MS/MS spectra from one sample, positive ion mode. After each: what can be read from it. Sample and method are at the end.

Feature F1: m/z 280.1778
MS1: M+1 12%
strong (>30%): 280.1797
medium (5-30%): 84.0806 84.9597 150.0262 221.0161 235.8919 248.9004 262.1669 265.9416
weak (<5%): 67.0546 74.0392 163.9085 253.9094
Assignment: Precursor loses H2O to 262.1669. Fragments with one fitting formula: 84.0806 C5H10N+, 67.0546 C5H7+. Retention time: 9.7 min. CE 32.

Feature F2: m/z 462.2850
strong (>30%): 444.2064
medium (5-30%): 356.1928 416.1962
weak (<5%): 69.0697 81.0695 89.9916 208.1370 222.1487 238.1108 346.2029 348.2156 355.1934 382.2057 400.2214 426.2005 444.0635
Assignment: Ion formula probably C26H40NO6+. A better scan would help confirm this. Some main peaks are unassigned, so the spectrum may be mixed. Retention time: 9.7 min. CE 32.

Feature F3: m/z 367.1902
strong (>30%): 367.1907 [precursor]
medium (5-30%): 81.0697 [C6H9+] 93.0692 [C7H9+] 169.1025 195.1174 [C15H15+] 197.0958 [C14H13O+] 261.1651 265.1223 [C18H17O2+] 279.1750 [C20H23O+ loss of C3H4O3] 283.1334 [C18H19O3+ loss of C5H8O] 303.1782 321.1848 [C22H25O2+ loss of CH2O2] 331.1760 339.1935 349.1819
weak (<5%): 79.0538 [C6H7+] 95.0855 [C7H11+] 105.0699 [C8H9+] 121.0652 [C8H9O+] 131.0849 [C10H11+] 143.0854 [C11H11+] 145.1004 [C11H13+] 157.1018 [C12H13+] 167.0869 171.1168 [C13H15+] 181.1019 [C14H13+] 183.0825 185.0948 209.1331 [C16H17+] 215.1069 [C14H15O2+] 219.1146 223.1125 [C16H15O+] 237.1298 291.1400 307.1689 [C21H23O2+ loss of C2H4O2] 313.1804 [C20H25O3+ loss of C3H2O]
Assignment: The ion is C23H27O4+. The spectrum may be mixed. Retention time: 9.7 min. CE 32.

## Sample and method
Organism or sample type: Homo sapiens
Acquired on: Thermo Q Exactive HF-X Orbitrap
This injection: clinical group: normal semen quality; material: seminal plasma; birth outcome: Not-live birth; seminal quality: NSQ; chromatography: Reversed phase; Acquity UPLC HSS T3 C18 (100 x 2.1mm, 1.8um)
Title: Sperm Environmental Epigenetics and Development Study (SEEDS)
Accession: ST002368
